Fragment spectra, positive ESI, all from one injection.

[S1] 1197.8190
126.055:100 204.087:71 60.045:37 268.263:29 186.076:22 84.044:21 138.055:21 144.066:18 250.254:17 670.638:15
Fragments with one fitting formula: 144.066 C6H10NO3+, 138.055 C7H8NO2+, 126.055 C6H8NO2+, 84.044 C4H6NO+, 60.045 C2H6NO+. Eluted at 5.7 min.

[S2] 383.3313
80.948:100 365.321:76[C27H41+ loss of H2O] 211.149:41[C16H19+ loss of C11H24O] 383.331:39[precursor] 83.086:26[C6H11+] 225.165:25[C17H21+ loss of C10H22O] 239.179:25[C18H23+ loss of C9H20O] 183.117:22[C14H15+] 213.164:15[C16H21+ loss of C11H22O] 157.101:15[C12H13+]
The ion is C27H43O+. Eluted at 5.9 min.

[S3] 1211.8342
126.055:100[C6H8NO2+] 204.087:67[C8H14NO5+] 282.279:36[C18H36NO+] 60.045:31[C2H6NO+] 186.076:22[C8H12NO4+] 84.044:21[C4H6NO+] 666.639:18 144.066:16[C6H10NO3+] 264.268:15[C18H34N+] 138.055:15[C7H8NO2+]
Tentatively CCCCCCCCCCCCCCCCCCCCCCC(O)C(=O)NC(COC1OC(CO)C(O)C(OC2OC(CO)C(O)C(O)C2NC(C)=O)C1OC1OC(CO)C(O)C(O)C1O)C(O)C(O)CCCCCCCCCCCCCC or a related isomer (C62H118N2O20, [M+H]+). Eluted at 6.0 min.

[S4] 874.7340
282.279:100[C18H36NO+] 60.045:97[C2H6NO+] 694.665:43[C48H86O2+•] 264.268:42[C18H34N+] 300.289:30[C18H38NO2+] 265.252:21[C18H33O+] 296.295:15[C19H38NO+] 278.283:7[C19H36N+] 69.070:7[C5H9+] 252.268:6[C17H34N+]
Tentatively the lipid HexCer 44:0;O4 (C50H99NO10, [M+H]+). Eluted at 6.7 min.

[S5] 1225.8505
126.055:100[C6H8NO2+] 204.087:79[C8H14NO5+] 60.045:33[C2H6NO+] 186.076:26[C8H12NO4+] 282.279:22[C18H36NO+] 84.045:22[C4H6NO+] 144.065:22[C6H10NO3+] 680.654:21 138.055:18[C7H8NO2+] 296.293:15[C19H38NO+]
Likely formula C63H120N2O20 ([M+H]+, ion C63H121N2O20+). Eluted at 8.2 min.

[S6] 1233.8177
388.121:100[C14H23NNaO10+] 226.070:23[C10H12NO5+] 185.043:14[C6H10NaO5+] 406.128:9 595.629:7 1046.008:6 226.952:6 755.822:6 760.294:6 303.783:6
Tentatively CCCCCCCCCCCCCCCCCCCCCCC(O)C(=O)NC(COC1OC(CO)C(O)C(OC2OC(CO)C(O)C(O)C2NC(C)=O)C1OC1OC(CO)C(O)C(O)C1O)C(O)C(O)CCCCCCCCCCCCCC or a related isomer (C62H118N2O20, [M+Na]+). This ion alone may not settle the call. Eluted at 8.2 min.

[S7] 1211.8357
126.055:100[C6H8NO2+] 204.087:74[C8H14NO5+] 60.045:36[C2H6NO+] 282.279:35[C18H36NO+] 186.076:22[C8H12NO4+] 666.639:18 144.065:18[C6H10NO3+] 84.044:18[C4H6NO+] 264.268:17[C18H34N+] 138.055:16[C7H8NO2+]
Tentatively CCCCCCCCCCCCCCCCCCCCCCC(O)C(=O)NC(COC1OC(CO)C(O)C(OC2OC(CO)C(O)C(O)C2NC(C)=O)C1OC1OC(CO)C(O)C(O)C1O)C(O)C(O)CCCCCCCCCCCCCC or a related isomer (C62H118N2O20, [M+H]+). Eluted at 8.2 min.

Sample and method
Source given for the study: environmental samples
Instrument: Q Exactive
Preparation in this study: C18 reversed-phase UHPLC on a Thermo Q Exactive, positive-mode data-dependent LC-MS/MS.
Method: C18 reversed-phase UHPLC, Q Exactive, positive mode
Dataset: EMP 500 Metabolomics
Keywords: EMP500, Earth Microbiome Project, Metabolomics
